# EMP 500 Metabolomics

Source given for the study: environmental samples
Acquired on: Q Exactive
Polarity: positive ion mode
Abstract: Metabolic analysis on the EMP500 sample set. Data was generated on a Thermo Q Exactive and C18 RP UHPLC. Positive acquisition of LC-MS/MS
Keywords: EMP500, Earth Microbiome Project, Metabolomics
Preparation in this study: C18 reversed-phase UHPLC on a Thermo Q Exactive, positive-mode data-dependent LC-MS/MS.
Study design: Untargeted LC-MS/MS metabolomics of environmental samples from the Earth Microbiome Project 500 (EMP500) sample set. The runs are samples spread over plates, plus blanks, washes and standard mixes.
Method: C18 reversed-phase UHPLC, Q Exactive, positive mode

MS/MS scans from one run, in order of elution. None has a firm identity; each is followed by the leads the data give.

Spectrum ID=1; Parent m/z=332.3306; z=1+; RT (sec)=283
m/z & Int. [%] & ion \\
332.3309 & 100 & precursor \\
91.0542 & 50 & C7H7+ \\
240.2686 & 27 & C16H34N+ (loss of C7H8) \\
58.0656 & 19 & C3H8N+ \\
241.2718 & 2 &  \\
92.0576 & 2 &  \\
149.0597 & 1 &  \\
ID: [M]+ of C23H42N; probably Benzyl-dimethyl-tetradecylammonium, CCCCCCCCCCCCCC[N+](C)(C)Cc1ccccc1 or a near isomer. Class: Benzene and substituted derivatives. Confidence 0.86.
Ranked candidates for C23H42N [M]+: 86% Benzyl-dimethyl-tetradecylammonium, CCCCCCCCCCCCCC[N+](C)(C)Cc1ccccc1 | 14% not listed

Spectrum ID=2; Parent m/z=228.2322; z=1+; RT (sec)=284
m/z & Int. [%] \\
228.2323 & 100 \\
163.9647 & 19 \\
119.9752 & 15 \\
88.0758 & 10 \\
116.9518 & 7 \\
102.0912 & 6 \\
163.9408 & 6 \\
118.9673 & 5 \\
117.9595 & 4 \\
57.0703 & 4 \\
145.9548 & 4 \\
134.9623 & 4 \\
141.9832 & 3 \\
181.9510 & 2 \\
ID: Ion C14H30NO+, likely [M+H]+ of C14H29NO; structure open.

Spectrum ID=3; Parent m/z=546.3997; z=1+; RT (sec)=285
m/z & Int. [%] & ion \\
89.0598 & 100 &  \\
133.0860 & 61 &  \\
71.0858 & 30 & C5H11+ \\
121.0649 & 28 & C8H9O+ \\
291.2313 & 22 & C19H31O2+ \\
85.1012 & 21 & C6H13+ \\
165.0912 & 19 & C10H13O2+ \\
247.2056 & 18 & C17H27O+ \\
177.1123 & 14 &  \\
57.0703 & 13 & C4H9+ \\
403.2334 & 11 & C20H35O8+ \\
87.0442 & 10 & C4H7O2+ \\
209.1172 & 8 & C12H17O3+ \\
147.0805 & 7 & C10H11O+ \\
ID: [M+NH4]+ of C29H52O8; a weak lead is CCCCCCCCCc1ccc(OCCOCCOCCOCCOCCOCCOCCO)cc1 or something close to it. Confidence 0.52.
Ranked candidates for C29H52O8 [M+NH4]+: 22% CCCCCCCCCc1ccc(OCCOCCOCCOCCOCCOCCOCCO)cc1 | 18% CCCCCCC(C)(C)c1ccc(OCCOCCOCCOCCOCCOCCOCCO)cc1 | 60% not listed

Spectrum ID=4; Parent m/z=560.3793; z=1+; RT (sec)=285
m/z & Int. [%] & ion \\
103.0390 & 100 & C4H7O3+ \\
87.0441 & 58 & C4H7O2+ \\
131.0703 & 29 & C6H11O3+ \\
71.0858 & 26 & C5H11+ \\
89.0597 & 19 & C4H9O2+ \\
121.0648 & 19 & C8H9O+ \\
291.2310 & 17 & C19H31O2+ \\
175.0966 & 16 & C8H15O4+ \\
85.1013 & 14 & C6H13+ \\
165.0911 & 14 & C10H13O2+ \\
57.0703 & 13 & C4H9+ \\
247.2055 & 13 & C17H27O+ \\
135.0804 & 11 & C9H11O+ \\
285.1690 & 10 & C15H25O5+ \\
ID: [M+NH4]+ of C29H50O9; a weak lead is CCCCCCCCCc1ccc(OCCOCCOCCOCCOCCOCCOCC(=O)O)cc1 or something close to it. Confidence 0.52.
Ranked candidates for C29H50O9 [M+NH4]+: 36% CCCCCCCCCc1ccc(OCCOCCOCCOCCOCCOCCOCC(=O)O)cc1 | 8% CCC(C)CCC(CC)c1ccc(OCCOCCOCCOCCOCCOCCOCC(=O)O)cc1 | 56% not listed

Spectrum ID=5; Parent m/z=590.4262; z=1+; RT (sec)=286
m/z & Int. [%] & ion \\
89.0598 & 100 &  \\
133.0860 & 65 &  \\
71.0858 & 30 & C5H11+ \\
291.2315 & 24 & C19H31O2+ \\
121.0648 & 20 & C8H9O+ \\
85.1012 & 18 & C6H13+ \\
87.0442 & 17 & C4H7O2+ \\
177.1126 & 16 &  \\
165.0909 & 15 & C10H13O2+ \\
57.0704 & 13 & C4H9+ \\
247.2062 & 13 & C17H27O+ \\
147.0803 & 7 & C10H11O+ \\
131.0701 & 7 & C6H11O3+ \\
447.3463 & 6 & C28H47O4+ \\
ID: [M+NH4]+ of C31H56O9; a weak lead is CCCCCCCCCc1ccc(OCCOCCOCCOCCOCCOCCOCCOCCO)cc1 or something close to it. Confidence 0.52.
Ranked candidates for C31H56O9 [M+NH4]+: 30% CCCCCCCCCc1ccc(OCCOCCOCCOCCOCCOCCOCCOCCO)cc1 | 20% CCCCCCC(C)(C)c1ccc(OCCOCCOCCOCCOCCOCCOCCOCCO)cc1 | 50% not listed

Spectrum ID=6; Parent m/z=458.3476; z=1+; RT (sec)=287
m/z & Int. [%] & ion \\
89.0598 & 100 &  \\
133.0859 & 62 &  \\
315.1800 & 57 & C16H27O6+ \\
121.0648 & 47 & C8H9O+ \\
165.0911 & 33 & C10H13O2+ \\
71.0858 & 31 & C5H11+ \\
85.1013 & 19 & C6H13+ \\
57.0703 & 14 & C4H9+ \\
209.1173 & 13 & C12H17O3+ \\
291.2312 & 11 &  \\
177.1122 & 10 &  \\
247.2055 & 10 & C17H27O+ \\
441.3212 & 9 & C25H45O6+ (loss of NH3) \\
87.0441 & 7 & C4H7O2+ \\
ID: [M+NH4]+ of C25H44O6; a weak lead is CCCCCCCCCc1ccc(OCCOCCOCCOCCOCCO)cc1 or something close to it. Confidence 0.51.
Ranked candidates for C25H44O6 [M+NH4]+: 28% CCCCCCC(C)(C)c1ccc(OCCOCCOCCOCCOCCO)cc1 | 14% CCCCCCCCCc1ccc(OCCOCCOCCOCCOCCO)cc1 | 58% not listed

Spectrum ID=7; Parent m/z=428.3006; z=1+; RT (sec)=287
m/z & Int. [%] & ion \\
87.0441 & 100 & C4H7O2+ \\
71.0858 & 45 & C5H11+ \\
221.1171 & 43 & C13H17O3+ \\
103.0389 & 41 & C4H7O3+ \\
135.0803 & 31 & C9H11O+ \\
285.1330 & 31 & C14H21O6+ \\
121.0646 & 29 & C8H9O+ \\
85.1013 & 25 & C6H13+ \\
153.0910 & 25 & C9H13O2+ \\
57.0703 & 20 & C4H9+ \\
165.0910 & 18 & C10H13O2+ \\
133.0649 & 18 & C9H9O+ \\
161.0962 & 15 & C11H13O+ \\
371.1625 & 14 &  \\
ID: [M+NH4]+ of C23H38O6; a weak lead is 2-[2-[2-[2-(4-nonylphenoxy)ethoxy]ethoxy]ethoxy]acetic acid, CCCCCCCCCc1ccc(OCCOCCOCCOCC(=O)O)cc1 or something close to it. Confidence 0.51.
Ranked candidates for C23H38O6 [M+NH4]+: 11% 2-[2-[2-[2-(4-nonylphenoxy)ethoxy]ethoxy]ethoxy]acetic acid, CCCCCCCCCc1ccc(OCCOCCOCCOCC(=O)O)cc1 | 8% CCC(C)CCC(CC)c1ccc(OCCOCCOCCOCC(=O)O)cc1 | 81% not listed

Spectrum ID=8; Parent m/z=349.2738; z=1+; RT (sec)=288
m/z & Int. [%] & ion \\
349.2738 & 100 & precursor \\
179.1431 & 97 & C12H19O+ \\
123.0804 & 15 & C8H11O+ \\
293.2105 & 7 & C18H29O3+ (loss of C4H8) \\
331.2628 & 5 & C22H35O2+ (loss of H2O) \\
180.1463 & 5 &  \\
109.0648 & 5 & C7H9O+ \\
89.0597 & 4 &  \\
95.0855 & 4 & C7H11+ \\
81.0700 & 4 &  \\
71.0858 & 4 &  \\
193.1585 & 4 &  \\
121.1015 & 4 &  \\
69.0702 & 3 &  \\
ID: [M+H]+ of C22H36O3; a weak lead is 12,15-Epoxy-13,14-dimethyleicosa-10,12,14-trienoic acid, CCCCCc1oc(C=CCCCCCCCCC(=O)O)c(C)c1C or something close to it. Confidence 0.51.
Ranked candidates for C22H36O3 [M+H]+: 44% 12,15-Epoxy-13,14-dimethyleicosa-10,12,14-trienoic acid, CCCCCc1oc(C=CCCCCCCCCC(=O)O)c(C)c1C | 4% 10-(4-octylfuran-3-yl)dec-8-enoic acid, CCCCCCCCc1cocc1CC=CCCCCCCC(=O)O | 52% not listed

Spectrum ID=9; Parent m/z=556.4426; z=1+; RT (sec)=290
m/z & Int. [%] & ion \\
89.0597 & 100 & C4H9O2+ \\
133.0859 & 66 &  \\
177.1120 & 23 & C8H17O4+ \\
371.2278 & 21 & C16H35O9+ \\
80.9483 & 6 &  \\
87.0445 & 5 & C4H7O2+ \\
283.1769 & 3 &  \\
221.1387 & 3 &  \\
ID: [M+NH4]+ of C28H58O9; probably Octaethylene glycol monododecyl ether, CCCCCCCCCCCCOCCOCCOCCOCCOCCOCCOCCOCCO or a near isomer. Confidence 0.74.
Ranked candidates for C28H58O9 [M+NH4]+: 74% Octaethylene glycol monododecyl ether, CCCCCCCCCCCCOCCOCCOCCOCCOCCOCCOCCOCCO | 26% not listed

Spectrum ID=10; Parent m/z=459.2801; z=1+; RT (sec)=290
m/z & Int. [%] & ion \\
89.0597 & 100 & C4H9O2+ \\
133.0859 & 52 &  \\
177.1122 & 13 & C8H17O4+ \\
121.0648 & 11 & C8H9O+ \\
315.1799 & 8 &  \\
87.0441 & 6 & C4H7O2+ \\
165.0910 & 5 & C10H13O2+ \\
71.0858 & 4 &  \\
73.0286 & 3 &  \\
447.3488 & 3 &  \\
107.0706 & 2 &  \\
209.1175 & 2 &  \\
90.0628 & 2 &  \\
ID: [M+H]+ of C20H42O11; best candidate, uncertain: decaethylene glycol, OCCOCCOCCOCCOCCOCCOCCOCCOCCOCCO. Confidence 0.65.
Ranked candidates for C20H42O11 [M+H]+: 65% decaethylene glycol, OCCOCCOCCOCCOCCOCCOCCOCCOCCOCCO | 35% not listed

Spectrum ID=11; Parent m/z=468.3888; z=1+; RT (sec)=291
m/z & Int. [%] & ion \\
89.0597 & 100 &  \\
133.0859 & 58 &  \\
283.1745 & 50 & C12H27O7+ \\
177.1120 & 18 &  \\
195.1222 & 3 &  \\
107.0703 & 3 &  \\
239.1489 & 3 &  \\
447.3471 & 3 &  \\
284.1788 & 3 &  \\
80.9480 & 2 &  \\
ID: Ion C24H54NO7+, likely [M+NH4]+ of C24H50O7; structure open. Class: Organooxygen compounds. Confidence 0.84.
Ranked candidates for C24H50O7 [M+NH4]+: 38% Hexaethylene glycol monododecyl ether, CCCCCCCCCCCCOCCOCCOCCOCCOCCOCCO | 5% CCCCCCCCCCC(C)OCCOCCOCCOCCOCCOCCO (in silico) | 57% not listed

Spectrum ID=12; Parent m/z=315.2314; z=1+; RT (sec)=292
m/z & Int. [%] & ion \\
315.2315 & 100 & precursor \\
117.0699 & 67 & C9H9+ \\
131.0855 & 40 & C10H11+ \\
145.1011 & 37 & C11H13+ \\
283.2050 & 32 & C20H27O+ (loss of CH4O) \\
173.1324 & 31 & C13H17+ \\
159.1168 & 31 & C12H15+ \\
81.0700 & 25 & C6H9+ \\
265.1948 & 24 & C20H25+ (loss of CH6O2) \\
119.0855 & 22 & C9H11+ \\
91.0542 & 22 & C7H7+ \\
241.1950 & 18 & C18H25+ (loss of C3H6O2) \\
93.0699 & 17 & C7H9+ \\
171.1166 & 16 & C13H15+ \\
ID: Tentatively the lipid FA 20:5;O methyl ester (C21H32O3, [M+H-H2O]+). Confidence 0.84.

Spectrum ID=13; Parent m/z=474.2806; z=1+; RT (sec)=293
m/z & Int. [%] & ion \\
123.1168 & 100 & C9H15+ \\
84.0445 & 90 & C4H6NO+ \\
125.0961 & 60 & C8H13O+ \\
122.1090 & 40 &  \\
56.0499 & 37 & C3H6N+ \\
170.1176 & 33 & C9H16NO2+ \\
86.0601 & 32 & C4H8NO+ \\
83.0492 & 28 & C5H7O+ \\
107.0856 & 27 & C8H11+ \\
55.0547 & 27 & C4H7+ \\
152.1070 & 17 & C9H14NO+ \\
83.0856 & 17 & C6H11+ \\
140.1197 & 15 &  \\
56.0625 & 12 &  \\
ID: Ion C22H40N3O8+, likely [M+NH4]+ of C22H36N2O8; structure open. This ion alone may not settle the call. Confidence 0.82.

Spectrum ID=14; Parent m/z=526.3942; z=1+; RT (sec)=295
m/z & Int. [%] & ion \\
103.0390 & 100 & C4H7O3+ \\
89.0597 & 70 & C4H9O2+ \\
57.0704 & 42 & C4H9+ \\
71.0858 & 35 & C5H11+ \\
133.0861 & 29 &  \\
85.1011 & 27 & C6H13+ \\
103.0753 & 26 & C5H11O2+ \\
87.0441 & 16 & C4H7O2+ \\
123.1170 & 15 & C9H15+ \\
59.0495 & 13 & C3H7O+ \\
147.0650 & 10 & C6H11O4+ \\
447.3471 & 9 &  \\
147.1015 & 9 & C7H15O3+ \\
257.2473 & 8 & C16H33O2+ \\
ID: [M+NH4]+ of C26H52O9; a weak lead is CCCCCCCCCCCCOCCOCCOCCOCCOCCOCCOCC(=O)O or something close to it. Confidence 0.62.
Ranked candidates for C26H52O9 [M+NH4]+: 62% CCCCCCCCCCCCOCCOCCOCCOCCOCCOCCOCC(=O)O | 5% CCCCCCCCOCCOCCOCCOCCOCCOCCOCC(=O)OC(C)(C)C | 33% not listed

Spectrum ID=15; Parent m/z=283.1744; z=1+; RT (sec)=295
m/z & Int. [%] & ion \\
89.0597 & 100 & C4H9O2+ \\
133.0859 & 47 &  \\
125.0961 & 34 & C8H13O+ \\
251.2005 & 30 &  \\
155.1066 & 21 & C9H15O2+ \\
95.0855 & 17 & C7H11+ \\
81.0700 & 16 & C6H9+ \\
121.1012 & 15 & C9H13+ \\
109.1012 & 13 & C8H13+ \\
113.0960 & 13 & C7H13O+ \\
85.1012 & 13 & C6H13+ \\
55.0183 & 12 & C3H3O+ \\
135.1167 & 11 & C10H15+ \\
107.0855 & 10 & C8H11+ \\
ID: [M+H]+ of C12H26O7; best candidate, uncertain: Hexaethylene glycol, OCCOCCOCCOCCOCCOCCO. Confidence 0.58.
Ranked candidates for C12H26O7 [M+H]+: 58% Hexaethylene glycol, OCCOCCOCCOCCOCCOCCO | 42% not listed

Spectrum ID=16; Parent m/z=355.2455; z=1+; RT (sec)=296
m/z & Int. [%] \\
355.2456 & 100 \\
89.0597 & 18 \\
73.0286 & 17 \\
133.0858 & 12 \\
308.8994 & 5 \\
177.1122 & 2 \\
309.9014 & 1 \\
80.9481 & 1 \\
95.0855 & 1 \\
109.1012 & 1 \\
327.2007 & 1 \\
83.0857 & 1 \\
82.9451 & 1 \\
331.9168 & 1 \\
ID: Low-mass fragments fit 109.1012 C8H13+, 95.0855 C7H11+, 89.0597 C4H9O2+, 73.0286 C3H5O2+. Commonly read as 89.0597 (polyethylene glycol unit), though other structures fit. Candidate ion formulas, none certain: C18H36NaO5+ 0.18.

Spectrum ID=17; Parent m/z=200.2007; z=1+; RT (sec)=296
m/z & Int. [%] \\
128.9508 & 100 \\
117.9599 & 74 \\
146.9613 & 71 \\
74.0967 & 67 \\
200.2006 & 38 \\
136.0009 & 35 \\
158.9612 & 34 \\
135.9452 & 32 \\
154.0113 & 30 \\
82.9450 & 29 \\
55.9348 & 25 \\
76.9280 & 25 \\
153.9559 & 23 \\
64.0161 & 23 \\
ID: Best ion formula, uncertain: C12H26NO+. Much of the strong signal is not assigned to this ion.

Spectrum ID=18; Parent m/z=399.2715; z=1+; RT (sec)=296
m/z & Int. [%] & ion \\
399.2715 & 100 & precursor \\
73.0286 & 12 & C3H5O2+ \\
89.0597 & 11 & C4H9O2+ \\
133.0859 & 6 &  \\
341.2662 & 2 & C18H38NaO4+ (loss of C2H2O2) \\
80.9479 & 1 &  \\
177.1122 & 1 & C8H17O4+ \\
71.0858 & 1 & C5H11+ \\
57.0703 & 1 & C4H9+ \\
ID: Best ion formula, uncertain: C20H40NaO6+. This ion alone may not settle the call. Confidence 0.79.

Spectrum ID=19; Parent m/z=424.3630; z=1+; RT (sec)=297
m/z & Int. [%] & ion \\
89.0597 & 100 &  \\
133.0859 & 62 &  \\
71.0858 & 24 & C5H11+ \\
57.0703 & 21 & C4H9+ \\
407.3367 & 20 & C22H47O6+ (loss of NH3) \\
239.1485 & 20 & C10H23O6+ \\
85.1012 & 17 & C6H13+ \\
177.1118 & 11 &  \\
80.9480 & 6 &  \\
73.0651 & 5 & C4H9O+ \\
97.1013 & 4 &  \\
257.2479 & 3 &  \\
111.1169 & 3 &  \\
195.1231 & 3 &  \\
ID: [M+NH4]+ of C22H46O6; a weak lead is Laureth-5, CCCCCCCCCCCCOCCOCCOCCOCCOCCO or something close to it. Confidence 0.69.
Ranked candidates for C22H46O6 [M+NH4]+: 69% Laureth-5, CCCCCCCCCCCCOCCOCCOCCOCCOCCO | 7% CCCCCC(C)CCCCCOCCOCCOCCOCCOCCO | 6% CCCCCCCCC(C)CCOCCOCCOCCOCCOCCO | 3% CCCCCCC(C)CCCCOCCOCCOCCOCCOCCO | 15% not listed

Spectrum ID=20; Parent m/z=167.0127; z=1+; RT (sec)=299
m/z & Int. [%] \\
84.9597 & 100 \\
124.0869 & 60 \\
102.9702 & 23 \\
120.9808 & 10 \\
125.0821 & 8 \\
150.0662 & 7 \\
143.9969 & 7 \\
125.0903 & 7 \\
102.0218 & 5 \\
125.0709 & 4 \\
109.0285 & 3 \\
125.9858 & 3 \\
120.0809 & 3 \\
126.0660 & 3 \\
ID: Reads as calcium adduct ion (CaC5H7N2O2+). Confidence 0.89.

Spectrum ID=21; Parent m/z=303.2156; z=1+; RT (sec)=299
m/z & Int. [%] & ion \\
89.0233 & 100 & C3H5O3+ \\
145.0858 & 23 & C7H13O3+ \\
71.0130 & 16 & C3H3O2+ \\
57.0703 & 9 & C4H9+ \\
ID: [M+H]+ of C16H30O5; best candidate, uncertain: dibutyl 2-butoxybutanedioate, CCCCOC(=O)CC(OCCCC)C(=O)OCCCC. Confidence 0.60.
Ranked candidates for C16H30O5 [M+H]+: 60% dibutyl 2-butoxybutanedioate, CCCCOC(=O)CC(OCCCC)C(=O)OCCCC | 9% bis(2-methylpropyl) 2-(2-methylpropoxy)butanedioate, CC(C)COC(=O)CC(OCC(C)C)C(=O)OCC(C)C | 31% not listed

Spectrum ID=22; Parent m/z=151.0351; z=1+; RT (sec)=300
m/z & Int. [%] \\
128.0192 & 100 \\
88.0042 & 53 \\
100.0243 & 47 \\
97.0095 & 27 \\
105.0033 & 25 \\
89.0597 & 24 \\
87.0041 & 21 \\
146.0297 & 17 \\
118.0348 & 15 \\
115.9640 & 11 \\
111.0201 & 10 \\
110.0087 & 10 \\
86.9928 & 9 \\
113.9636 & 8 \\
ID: Reads as magnesium adduct ion (MgC5H7N2O2+). A better scan would help confirm this. Confidence 0.80.

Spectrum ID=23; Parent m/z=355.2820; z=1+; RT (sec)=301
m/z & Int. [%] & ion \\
355.2819 & 100 & precursor \\
89.0597 & 24 &  \\
73.0286 & 20 & C3H5O2+ \\
133.0858 & 11 &  \\
308.8994 & 6 &  \\
80.9478 & 2 &  \\
177.1120 & 2 &  \\
309.8989 & 2 &  \\
87.0438 & 1 &  \\
82.9450 & 1 &  \\
109.1013 & 1 &  \\
327.2013 & 1 &  \\
331.9155 & 1 &  \\
218.8687 & 1 &  \\
ID: Ion C19H40NaO4+, likely [M+Na]+ of C19H40O4; structure open. This ion alone may not settle the call. Confidence 0.74.

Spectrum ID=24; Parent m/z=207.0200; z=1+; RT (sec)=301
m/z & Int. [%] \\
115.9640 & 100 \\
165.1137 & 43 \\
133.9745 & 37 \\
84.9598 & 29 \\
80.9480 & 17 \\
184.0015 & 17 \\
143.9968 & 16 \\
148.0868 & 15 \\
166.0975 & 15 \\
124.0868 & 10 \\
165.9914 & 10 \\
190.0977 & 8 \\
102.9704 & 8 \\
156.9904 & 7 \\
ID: Reads as inorganic or metal-containing ion. A better scan would help confirm this. Confidence 0.78.

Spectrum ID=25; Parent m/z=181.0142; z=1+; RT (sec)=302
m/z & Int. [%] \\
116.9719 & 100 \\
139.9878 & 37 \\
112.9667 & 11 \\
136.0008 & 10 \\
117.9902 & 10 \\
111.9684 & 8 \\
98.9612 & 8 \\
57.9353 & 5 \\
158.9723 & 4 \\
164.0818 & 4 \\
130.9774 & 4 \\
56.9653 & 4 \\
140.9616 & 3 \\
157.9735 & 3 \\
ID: Reads as inorganic or metal-containing ion. A better scan would help confirm this. Confidence 0.78.

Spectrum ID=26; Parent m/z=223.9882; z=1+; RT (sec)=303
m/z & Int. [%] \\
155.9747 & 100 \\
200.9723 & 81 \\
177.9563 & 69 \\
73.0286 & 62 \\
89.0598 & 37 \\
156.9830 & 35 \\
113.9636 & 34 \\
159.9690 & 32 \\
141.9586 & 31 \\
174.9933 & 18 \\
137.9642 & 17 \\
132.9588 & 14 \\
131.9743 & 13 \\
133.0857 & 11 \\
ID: Reads as inorganic or metal-containing ion. Confidence 0.80.

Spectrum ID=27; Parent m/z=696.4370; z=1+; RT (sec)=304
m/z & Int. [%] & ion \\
89.0597 & 100 & C4H9O2+ from *CCOCCO \\
133.0860 & 58 &  \\
87.0441 & 21 & C4H7O2+ \\
177.1124 & 14 & C8H17O4+ from *CCOCCOCCOCCO \\
131.0703 & 5 & C6H11O3+ \\
117.0910 & 2 &  \\
447.3481 & 2 &  \\
ID: Likely HO-PEG15-OH, OCCOCCOCCOCCOCCOCCOCCOCCOCCOCCOCCOCCOCCOCCOCCO (C30H62O16, [M+NH4]+). Confidence 0.89.
Ranked candidates for C30H62O16 [M+NH4]+: 89% HO-PEG15-OH, OCCOCCOCCOCCOCCOCCOCCOCCOCCOCCOCCOCCOCCOCCOCCO | 11% not listed

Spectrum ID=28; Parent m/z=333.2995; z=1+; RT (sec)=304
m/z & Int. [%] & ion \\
89.0597 & 100 &  \\
151.0965 & 49 & C6H15O4+ \\
71.0858 & 42 & C5H11+ \\
57.0703 & 39 & C4H9+ \\
85.1013 & 25 & C6H13+ \\
91.0541 & 22 & C7H7+ \\
80.9479 & 16 &  \\
133.0859 & 15 &  \\
240.2689 & 6 &  \\
58.0655 & 4 &  \\
107.0703 & 3 &  \\
109.1013 & 3 &  \\
82.9447 & 3 &  \\
152.1008 & 2 &  \\
ID: [M+H]+ of C19H40O4; a weak lead is 2-[2-(2-tridecoxyethoxy)ethoxy]ethanol, CCCCCCCCCCCCCOCCOCCOCCO or something close to it. Class: Organooxygen compounds. Confidence 0.56.
Ranked candidates for C19H40O4 [M+H]+: 56% 2-[2-(2-tridecoxyethoxy)ethoxy]ethanol, CCCCCCCCCCCCCOCCOCCOCCO | 6% 2-[2-[2-(11-methyldodecoxy)ethoxy]ethoxy]ethanol, CC(C)CCCCCCCCCCOCCOCCOCCO | 38% not listed

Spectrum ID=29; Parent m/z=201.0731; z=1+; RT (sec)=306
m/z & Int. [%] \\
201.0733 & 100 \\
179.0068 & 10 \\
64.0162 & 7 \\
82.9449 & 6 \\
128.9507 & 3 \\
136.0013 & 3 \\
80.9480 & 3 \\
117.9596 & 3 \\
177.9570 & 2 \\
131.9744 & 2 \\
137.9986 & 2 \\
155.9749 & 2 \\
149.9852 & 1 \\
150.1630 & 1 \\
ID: Reads as inorganic or metal-containing ion. A better scan would help confirm this. Confidence 0.78.
